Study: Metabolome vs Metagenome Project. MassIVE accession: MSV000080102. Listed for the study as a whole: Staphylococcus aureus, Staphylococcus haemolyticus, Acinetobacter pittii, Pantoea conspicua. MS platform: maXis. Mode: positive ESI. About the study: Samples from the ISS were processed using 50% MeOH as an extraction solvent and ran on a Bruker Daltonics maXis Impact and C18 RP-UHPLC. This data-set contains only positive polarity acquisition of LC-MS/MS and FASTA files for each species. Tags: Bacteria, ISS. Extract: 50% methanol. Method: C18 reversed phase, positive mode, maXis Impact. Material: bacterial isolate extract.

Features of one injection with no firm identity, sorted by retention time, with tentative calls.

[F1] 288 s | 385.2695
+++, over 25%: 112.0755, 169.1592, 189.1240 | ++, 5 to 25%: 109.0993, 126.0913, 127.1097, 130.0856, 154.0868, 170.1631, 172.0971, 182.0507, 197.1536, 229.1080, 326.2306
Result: Tentative composition C20H37N2O5+.
Fragment ions: 326.2306: C18H32NO4+ (loss of C2H5NO); 229.1080: C11H17O5+; 197.1536: C12H21O2+; 189.1240: C8H17N2O3+; 172.0971: C8H14NO3+; 169.1592: C11H21O+; 154.0868: C8H12NO2+; 130.0856: C6H12NO2+; 126.0913: C7H12NO+; 112.0755: C6H10NO+

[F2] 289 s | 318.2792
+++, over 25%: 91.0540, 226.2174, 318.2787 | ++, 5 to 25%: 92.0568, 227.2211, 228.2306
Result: Tentative formulas, best first: C21H36NO+ 0.80. If right, neutral C21H35NO, [M+H]+. Assuming C21H36NO+: fragment formulas: 228.2306 C14H30NO+, 226.2174 C14H28NO+, 91.0540 C7H7+.

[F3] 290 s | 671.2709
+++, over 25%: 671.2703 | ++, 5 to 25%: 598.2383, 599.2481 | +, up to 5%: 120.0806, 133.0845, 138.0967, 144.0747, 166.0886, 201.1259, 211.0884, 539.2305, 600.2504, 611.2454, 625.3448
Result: Precursor loses C5H8O4 to 539.2305. Small ions: 120.0806 C8H10N+. Often a marker: 120.0806 (phenylalanine immonium); isomers are possible.

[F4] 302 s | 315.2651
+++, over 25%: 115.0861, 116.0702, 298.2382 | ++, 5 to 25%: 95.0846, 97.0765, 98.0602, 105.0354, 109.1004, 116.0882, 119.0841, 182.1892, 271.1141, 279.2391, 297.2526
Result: [M+H]+ of C17H34N2O3; a weak lead is Ornithine-C12:0, CCCCCCCCCCCC(=O)NC(CCCN)C(=O)O or something close to it. Class: Carboxylic acids and derivatives.
Chance of each structure for C17H34N2O3 [M+H]+: Ornithine-C12:0, CCCCCCCCCCCC(=O)NC(CCCN)C(=O)O 52%; 2-amino-5-(dodecanoylamino)pentanoic acid, CCCCCCCCCCCC(=O)NCCCC(N)C(=O)O 3%; not listed 45%
Fragment ions: 298.2382: C17H32NO3+ (loss of NH3); 297.2526: C17H33N2O2+ (loss of H2O); 182.1892: C12H24N+; 116.0702: C5H10NO2+; 115.0861: C5H11N2O+; 109.1004: C8H13+; 98.0602: C5H8NO+; 97.0765: C5H9N2+; 95.0846: C7H11+

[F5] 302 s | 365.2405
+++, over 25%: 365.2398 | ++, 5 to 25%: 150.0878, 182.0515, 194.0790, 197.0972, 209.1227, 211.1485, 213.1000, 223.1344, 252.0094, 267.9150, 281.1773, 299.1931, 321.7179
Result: Ion formula C18H34N2NaO4+; adduct and structure open. This ion alone may not settle the call.

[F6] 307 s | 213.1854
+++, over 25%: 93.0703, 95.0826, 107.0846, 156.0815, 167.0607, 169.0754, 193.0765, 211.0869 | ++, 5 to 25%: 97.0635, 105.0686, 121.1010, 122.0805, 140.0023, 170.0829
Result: Likely formula C13H24O2 ([M+H]+, ion C13H25O2+). Much of the strong signal is not assigned to this ion.

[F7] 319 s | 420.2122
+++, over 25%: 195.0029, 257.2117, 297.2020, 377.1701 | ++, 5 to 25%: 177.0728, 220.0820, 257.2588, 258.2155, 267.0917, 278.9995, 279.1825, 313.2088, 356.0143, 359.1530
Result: Likely the lipid LPE 12:0 (C17H36NO7P, [M+Na]+).

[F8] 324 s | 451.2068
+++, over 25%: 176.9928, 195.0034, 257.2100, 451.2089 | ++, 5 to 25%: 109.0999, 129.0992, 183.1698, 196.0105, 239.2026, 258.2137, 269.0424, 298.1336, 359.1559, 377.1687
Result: Likely the lipid LPG 12:0 (C18H37O9P, [M+Na]+).
Fragment ions: 451.2089: C18H37NaO9P+ precursor; 377.1687: C15H31NaO7P+ (loss of C3H6O2); 298.1336: C15H23O4P+•; 269.0424: C8H14O8P+; 257.2100: C15H29O3+; 195.0034: C3H9NaO6P+; 176.9928: C3H7NaO5P+

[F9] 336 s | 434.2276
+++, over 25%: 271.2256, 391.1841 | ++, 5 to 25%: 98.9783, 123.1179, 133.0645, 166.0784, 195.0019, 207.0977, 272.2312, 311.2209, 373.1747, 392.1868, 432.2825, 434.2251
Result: Likely the lipid LPE 13:0 (C18H38NO7P, [M+Na]+).
Fragment ions: 434.2251: C18H38NNaO7P+ precursor; 391.1841: C16H33NaO7P+ (loss of C2H5N); 373.1747: C16H31NaO6P+ (loss of C2H7NO); 271.2256: C16H31O3+; 195.0019: C3H9NaO6P+; 133.0645: C9H9O+

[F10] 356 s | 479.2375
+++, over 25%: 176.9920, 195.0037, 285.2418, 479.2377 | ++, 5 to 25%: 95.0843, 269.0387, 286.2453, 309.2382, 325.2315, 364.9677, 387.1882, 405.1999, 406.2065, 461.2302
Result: Likely the lipid LPG 14:0 (C20H41O9P, [M+Na]+).
Fragment ions: 479.2377: C20H41NaO9P+ precursor; 405.1999: C17H35NaO7P+ (loss of C3H6O2); 387.1882: C17H33NaO6P+ (loss of C3H8O3); 309.2382: C17H34NaO3+; 285.2418: C17H33O3+; 269.0387: C6H15NaO8P+; 195.0037: C3H9NaO6P+; 176.9920: C3H7NaO5P+

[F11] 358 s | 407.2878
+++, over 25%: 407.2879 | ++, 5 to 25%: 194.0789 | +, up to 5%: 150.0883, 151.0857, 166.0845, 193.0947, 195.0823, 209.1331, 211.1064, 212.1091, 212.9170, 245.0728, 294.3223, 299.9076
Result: Likely formula C21H40N2O4 ([M+Na]+, ion C21H40N2NaO4+).
Fragment ions: 407.2879: C21H40N2NaO4+ precursor; 209.1331: C16H17+; 194.0789: C8H13NNaO3+; 193.0947: C8H14N2NaO2+; 166.0845: C7H13NNaO2+; 151.0857: C8H11N2O+; 150.0883: C7H13NNaO+

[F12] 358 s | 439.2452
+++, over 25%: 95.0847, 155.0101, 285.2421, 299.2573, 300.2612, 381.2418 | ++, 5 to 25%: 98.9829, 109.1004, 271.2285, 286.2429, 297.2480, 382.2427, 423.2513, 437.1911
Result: Tentative composition C20H40O8P+.
Fragment ions: 381.2418: C18H38O6P+ (loss of C2H2O2); 299.2573: C18H35O3+; 285.2421: C17H33O3+; 155.0101: C3H8O5P+; 109.1004: C8H13+; 95.0847: C7H11+

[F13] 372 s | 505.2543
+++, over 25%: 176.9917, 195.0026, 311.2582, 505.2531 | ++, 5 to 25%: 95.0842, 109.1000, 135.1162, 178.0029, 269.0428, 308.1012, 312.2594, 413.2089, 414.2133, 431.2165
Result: Tentatively the lipid LPG 16:1 (C22H43O9P, [M+Na]+). This scan alone may not settle the call.
Fragment ions: 505.2531: C22H43NaO9P+ precursor; 413.2089: C21H34O6P+ (loss of CH9NaO3); 311.2582: C19H35O3+; 195.0026: C3H9NaO6P+; 176.9917: C3H7NaO5P+; 135.1162: C10H15+; 109.1000: C8H13+

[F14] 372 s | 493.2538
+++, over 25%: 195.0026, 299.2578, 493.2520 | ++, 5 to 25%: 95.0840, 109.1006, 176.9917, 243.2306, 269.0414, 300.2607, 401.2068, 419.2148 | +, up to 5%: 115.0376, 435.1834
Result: Likely the lipid LPG 15:0 (C21H43O9P, [M+Na]+).
Fragment ions: 493.2520: C21H43NaO9P+ precursor; 419.2148: C18H37NaO7P+ (loss of C3H6O2); 299.2578: C18H35O3+; 243.2306: C15H31O2+; 195.0026: C3H9NaO6P+; 176.9917: C3H7NaO5P+; 109.1006: C8H13+

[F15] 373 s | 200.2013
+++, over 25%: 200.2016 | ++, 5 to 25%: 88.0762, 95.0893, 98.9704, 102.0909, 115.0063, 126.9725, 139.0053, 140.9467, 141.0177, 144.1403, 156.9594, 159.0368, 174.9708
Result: Tentative composition C12H26NO+.
